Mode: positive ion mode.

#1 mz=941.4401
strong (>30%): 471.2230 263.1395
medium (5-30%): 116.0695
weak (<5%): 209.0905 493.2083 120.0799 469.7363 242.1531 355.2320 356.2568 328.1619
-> Ion formula probably C48H61N8O12+. Confidence 0.90. Observed at 12.2 min.
Fragment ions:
263.1395 = C14H19N2O3+

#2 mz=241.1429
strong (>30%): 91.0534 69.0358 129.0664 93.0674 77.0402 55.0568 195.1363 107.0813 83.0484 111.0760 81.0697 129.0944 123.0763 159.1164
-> C13H21O4+; most likely C13H20O4 as [M+H]+. No structure assigned. Some main peaks are unassigned, so the spectrum may be mixed. Observed at 12.3 min.

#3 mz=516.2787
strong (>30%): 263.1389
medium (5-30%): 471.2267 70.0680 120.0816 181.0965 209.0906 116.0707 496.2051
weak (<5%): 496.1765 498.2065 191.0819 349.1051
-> By mass alone: 120.0816 C8H10N+, 116.0707 C5H10NO2+. No formula scored well. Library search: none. Observed at 12.3 min.

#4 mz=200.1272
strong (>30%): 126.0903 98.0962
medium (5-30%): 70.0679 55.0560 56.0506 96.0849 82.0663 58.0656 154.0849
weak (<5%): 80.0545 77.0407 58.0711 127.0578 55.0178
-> Composition C10H18NO3+; not identified further. A better scan would help confirm this. Observed at 12.3 min.

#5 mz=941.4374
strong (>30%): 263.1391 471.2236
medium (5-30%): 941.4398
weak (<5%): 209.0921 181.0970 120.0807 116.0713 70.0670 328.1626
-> Ion formula probably C48H61N8O12+. Confidence 0.90. Observed at 12.3 min.
Fragment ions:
209.0921 = C10H13N2O3+
263.1391 = C14H19N2O3+
941.4398 = C48H61N8O12+ (precursor)

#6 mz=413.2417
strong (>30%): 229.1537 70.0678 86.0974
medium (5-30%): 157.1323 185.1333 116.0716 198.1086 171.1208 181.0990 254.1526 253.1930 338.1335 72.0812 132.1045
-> Ion formula probably C19H33N4O6+. A better scan would help confirm this. Confidence 0.66. Observed at 12.3 min.
Fragment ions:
72.0812 = C4H10N+
86.0974 = C5H12N+
116.0716 = C5H10NO2+
185.1333 = C14H17+
198.1086 = C5H16N3O5+
229.1537 = C11H21N2O3+
253.1930 = C14H25N2O2+
254.1526 = C17H20NO+

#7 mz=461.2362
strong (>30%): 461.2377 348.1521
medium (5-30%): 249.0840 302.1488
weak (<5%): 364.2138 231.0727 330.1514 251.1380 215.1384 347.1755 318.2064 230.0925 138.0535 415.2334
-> C21H34N4NaO6+; most likely C21H34N4O6 as [M+Na]+. No structure assigned. Confidence 0.87. Observed at 12.3 min.
Possible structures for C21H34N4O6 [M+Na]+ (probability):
0.06 CCC(C)C(NC(=O)C(NC(=O)C1CCCN1C(=O)C1CCC(=O)N1)C(C)C)C(=O)O (in silico)
0.05 CC(C)CC(NC(=O)C(NC(=O)C1CCCN1C(=O)C1CCC(=O)N1)C(C)C)C(=O)O (in silico)
0.89 something else
Fragment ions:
231.0727 = C7H11N4O5+
348.1521 = C15H23N3NaO5+
364.2138 = C20H30NO5+ (loss of CH4N3NaO)
461.2377 = C21H34N4NaO6+ (precursor)

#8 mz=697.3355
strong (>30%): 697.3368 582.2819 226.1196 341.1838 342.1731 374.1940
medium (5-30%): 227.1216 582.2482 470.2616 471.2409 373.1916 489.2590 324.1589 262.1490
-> C34H46N7O9+; most likely C34H45N7O9 as [M+H]+. No structure assigned. What was isolated is the M+1 isotope of that ion. Confidence 0.79. Observed at 12.3 min.

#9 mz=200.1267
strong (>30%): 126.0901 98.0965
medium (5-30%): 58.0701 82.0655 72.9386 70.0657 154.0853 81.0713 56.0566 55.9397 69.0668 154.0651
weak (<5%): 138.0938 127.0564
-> Ion formula probably C10H18NO3+. A better scan would help confirm this. Observed at 12.3 min.

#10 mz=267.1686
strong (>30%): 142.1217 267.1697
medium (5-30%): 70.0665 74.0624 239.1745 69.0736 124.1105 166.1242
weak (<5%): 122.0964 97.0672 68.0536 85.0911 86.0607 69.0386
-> Ion formula probably C14H23N2O3+. A better scan would help confirm this. Observed at 12.3 min.

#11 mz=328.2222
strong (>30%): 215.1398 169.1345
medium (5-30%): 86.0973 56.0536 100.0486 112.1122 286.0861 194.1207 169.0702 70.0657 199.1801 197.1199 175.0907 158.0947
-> C16H30N3O4+; most likely C16H29N3O4 as [M+H]+. No structure assigned. Confidence 0.85. Observed at 12.3 min.
Possible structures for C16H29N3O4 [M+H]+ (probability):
0.38 Ile-Pro-Val, CCC(C)C(N)C(=O)N1CCCC1C(=O)NC(C(=O)O)C(C)C
0.06 Leu-Pro-Val, CC(C)CC(N)C(=O)N1CCCC1C(=O)NC(C(=O)O)C(C)C
0.56 something else
Fragment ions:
70.0657 = C4H8N+
86.0973 = C5H12N+
112.1122 = C7H14N+
169.1345 = C9H17N2O+
199.1801 = C11H23N2O+
215.1398 = C10H19N2O3+

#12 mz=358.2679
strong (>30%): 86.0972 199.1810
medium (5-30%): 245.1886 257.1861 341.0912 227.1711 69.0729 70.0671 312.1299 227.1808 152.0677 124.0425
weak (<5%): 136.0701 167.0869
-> C18H36N3O4+; most likely C18H35N3O4 as [M+H]+. No structure assigned. Confidence 0.94. Observed at 12.3 min.
Possible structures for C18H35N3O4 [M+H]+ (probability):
0.15 Leu-leu-leu, CC(C)CC(N)C(=O)NC(CC(C)C)C(=O)NC(CC(C)C)C(=O)O
0.04 Ile-Ile-Ile, CCC(C)C(N)C(=O)NC(C(=O)NC(C(=O)O)C(C)CC)C(C)CC
0.81 something else
Fragment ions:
86.0972 = C5H12N+
152.0677 = C3H10N3O4+
199.1810 = C11H23N2O+
227.1808 = C17H23+
245.1886 = C15H23N3+•
257.1861 = C13H25N2O3+

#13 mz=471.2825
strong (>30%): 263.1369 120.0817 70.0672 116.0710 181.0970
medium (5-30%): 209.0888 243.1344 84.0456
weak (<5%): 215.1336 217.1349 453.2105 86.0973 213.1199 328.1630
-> C22H39N4O7+; most likely C22H38N4O7 as [M+H]+. No structure assigned. Confidence 0.85. Observed at 12.4 min.
Fragment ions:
84.0456 = C4H6NO+
116.0710 = C5H10NO2+
120.0817 = C8H10N+
181.0970 = C9H13N2O2+
209.0888 = C5H13N4O5+
243.1344 = C11H19N2O4+

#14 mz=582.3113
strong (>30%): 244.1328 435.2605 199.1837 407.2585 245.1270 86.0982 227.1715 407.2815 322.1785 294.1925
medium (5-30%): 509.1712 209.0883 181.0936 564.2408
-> No formula scored well. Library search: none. Observed at 12.4 min.

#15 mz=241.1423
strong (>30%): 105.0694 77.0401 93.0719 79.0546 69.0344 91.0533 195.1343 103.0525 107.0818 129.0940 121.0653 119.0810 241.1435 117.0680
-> Ion formula probably C13H21O4+. A better scan would help confirm this. Observed at 12.4 min.

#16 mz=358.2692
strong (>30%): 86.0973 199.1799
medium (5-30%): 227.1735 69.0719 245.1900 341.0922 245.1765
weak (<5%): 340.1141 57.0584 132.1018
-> C18H36N3O4+; most likely C18H35N3O4 as [M+H]+. No structure assigned. Confidence 0.97. Observed at 12.4 min.
Possible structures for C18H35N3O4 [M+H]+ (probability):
0.15 Leu-leu-leu, CC(C)CC(N)C(=O)NC(CC(C)C)C(=O)NC(CC(C)C)C(=O)O
0.04 Ile-Ile-Ile, CCC(C)C(N)C(=O)NC(C(=O)NC(C(=O)O)C(C)CC)C(C)CC
0.81 something else
Fragment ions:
86.0973 = C5H12N+
199.1799 = C11H23N2O+
245.1765 = C13H25O4+
245.1900 = C17H25O+

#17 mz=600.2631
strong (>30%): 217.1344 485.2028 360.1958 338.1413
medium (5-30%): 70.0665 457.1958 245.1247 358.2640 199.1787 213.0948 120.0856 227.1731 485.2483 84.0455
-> By mass alone: 84.0455 C4H6NO+. No formula scored well. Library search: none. Observed at 12.5 min.

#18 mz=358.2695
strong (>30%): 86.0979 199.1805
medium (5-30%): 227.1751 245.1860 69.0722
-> Composition C18H36N3O4+; not identified further. Observed at 12.5 min.

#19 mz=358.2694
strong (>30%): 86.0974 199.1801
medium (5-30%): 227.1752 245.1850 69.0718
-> C18H36N3O4+; most likely C18H35N3O4 as [M+H]+. No structure assigned. Confidence 0.98. Observed at 12.5 min.
Possible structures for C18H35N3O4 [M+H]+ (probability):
0.15 Leu-leu-leu, CC(C)CC(N)C(=O)NC(CC(C)C)C(=O)NC(CC(C)C)C(=O)O
0.04 Ile-Ile-Ile, CCC(C)C(N)C(=O)NC(C(=O)NC(C(=O)O)C(C)CC)C(C)CC
0.81 something else
Fragment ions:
86.0974 = C5H12N+
199.1801 = C11H23N2O+
227.1752 = C12H23N2O2+
245.1850 = C12H25N2O3+

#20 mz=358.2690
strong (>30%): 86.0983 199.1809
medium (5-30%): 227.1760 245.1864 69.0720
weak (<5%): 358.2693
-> Composition C18H36N3O4+; not identified further. Some main peaks are unassigned, so the spectrum may be mixed. Observed at 12.5 min.

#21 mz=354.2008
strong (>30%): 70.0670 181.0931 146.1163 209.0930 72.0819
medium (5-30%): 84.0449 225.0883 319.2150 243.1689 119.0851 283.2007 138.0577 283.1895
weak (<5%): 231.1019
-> Composition C17H28N3O5+; not identified further. Another ion of the same compound would help confirm this. Observed at 12.5 min.

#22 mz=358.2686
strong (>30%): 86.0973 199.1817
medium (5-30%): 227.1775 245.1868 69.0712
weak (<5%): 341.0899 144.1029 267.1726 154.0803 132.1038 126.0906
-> C18H36N3O4+; most likely C18H35N3O4 as [M+H]+. No structure assigned. Confidence 0.98. Observed at 12.5 min.
Possible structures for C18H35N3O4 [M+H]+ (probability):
0.15 Leu-leu-leu, CC(C)CC(N)C(=O)NC(CC(C)C)C(=O)NC(CC(C)C)C(=O)O
0.04 Ile-Ile-Ile, CCC(C)C(N)C(=O)NC(C(=O)NC(C(=O)O)C(C)CC)C(C)CC
0.81 something else
Fragment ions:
86.0973 = C5H12N+
199.1817 = C11H23N2O+
245.1868 = C12H25N2O3+

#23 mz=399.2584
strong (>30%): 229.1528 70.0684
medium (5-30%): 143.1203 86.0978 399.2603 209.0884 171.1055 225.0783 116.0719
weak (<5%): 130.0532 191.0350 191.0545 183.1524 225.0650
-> Ion formula probably C19H35N4O5+. A better scan would help confirm this. Observed at 12.5 min.

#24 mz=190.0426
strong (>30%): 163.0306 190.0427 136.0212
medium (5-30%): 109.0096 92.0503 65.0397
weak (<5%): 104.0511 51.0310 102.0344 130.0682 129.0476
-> Ion formula probably C9H8N3S+. The call may need more than this one scan. Observed at 12.6 min.

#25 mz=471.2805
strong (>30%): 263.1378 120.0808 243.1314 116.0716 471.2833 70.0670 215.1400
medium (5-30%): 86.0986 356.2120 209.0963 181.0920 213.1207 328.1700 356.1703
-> C22H39N4O7+; most likely C22H38N4O7 as [M+H]+. No structure assigned. Confidence 0.84. Observed at 12.6 min.
Fragment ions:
116.0716 = C5H10NO2+
120.0808 = C8H10N+
209.0963 = C15H13O+
213.1207 = C5H17N4O5+
215.1400 = C10H19N2O3+
243.1314 = C6H19N4O6+
263.1378 = C14H19N2O3+
356.1703 = C17H26NO7+
356.2120 = C21H28N2O3+•
471.2833 = C22H39N4O7+ (precursor)

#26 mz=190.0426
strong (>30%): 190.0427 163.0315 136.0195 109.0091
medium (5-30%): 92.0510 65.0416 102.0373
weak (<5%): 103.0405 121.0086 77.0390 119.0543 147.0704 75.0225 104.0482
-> Ion formula probably C9H8N3S+. The call may need more than this one scan. Observed at 12.6 min.

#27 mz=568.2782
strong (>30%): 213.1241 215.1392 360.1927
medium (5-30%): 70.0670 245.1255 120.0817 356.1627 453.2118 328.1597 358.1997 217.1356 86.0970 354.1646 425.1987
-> C29H38N5O7+; most likely C29H37N5O7 as [M+H]+. No structure assigned. A better scan would help confirm this. Confidence 0.75. Observed at 12.6 min.
Possible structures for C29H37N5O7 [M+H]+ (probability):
0.13 O=C1CCC(C(=O)N2CCCC2C(=O)NC(Cc2ccccc2)C(=O)N2CCCC2C(=O)N2CCCC2C(=O)O)N1 (in silico)
0.87 something else
Fragment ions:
86.0970 = C5H12N+
120.0817 = C8H10N+
213.1241 = C10H17N2O3+
215.1392 = C10H19N2O3+
245.1255 = C9H17N4O4+
328.1597 = C22H20N2O+•
354.1646 = C16H24N3O6+
360.1927 = C19H26N3O4+
453.2118 = C24H29N4O5+

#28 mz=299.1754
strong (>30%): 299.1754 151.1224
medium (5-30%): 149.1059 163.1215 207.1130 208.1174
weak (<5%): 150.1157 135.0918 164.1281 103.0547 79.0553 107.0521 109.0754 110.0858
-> Ion formula probably C18H23N2O2+. Another ion of the same compound would help confirm this. Confidence 0.78. Observed at 12.6 min.
Fragment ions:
79.0553 = C6H7+
103.0547 = C8H7+
109.0754 = C6H9N2+
135.0918 = C8H11N2+
150.1157 = C9H14N2+•
151.1224 = C9H15N2+
207.1130 = C11H15N2O2+ (loss of C7H8)
299.1754 = C18H23N2O2+ (precursor)

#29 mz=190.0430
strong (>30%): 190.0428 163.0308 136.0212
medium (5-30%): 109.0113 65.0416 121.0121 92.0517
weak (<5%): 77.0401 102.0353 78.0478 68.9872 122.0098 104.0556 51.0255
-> Ion formula probably C9H8N3S+. The call may need more than this one scan. Observed at 12.6 min.

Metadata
Source given for the study: vinegar
Acquired on: Agilent 5977B,  TripleTOF5600
This injection: material: commercial vinegar
Dataset: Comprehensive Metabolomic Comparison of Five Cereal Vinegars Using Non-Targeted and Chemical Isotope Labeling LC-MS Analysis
Tags: GC-MS, LC-MS
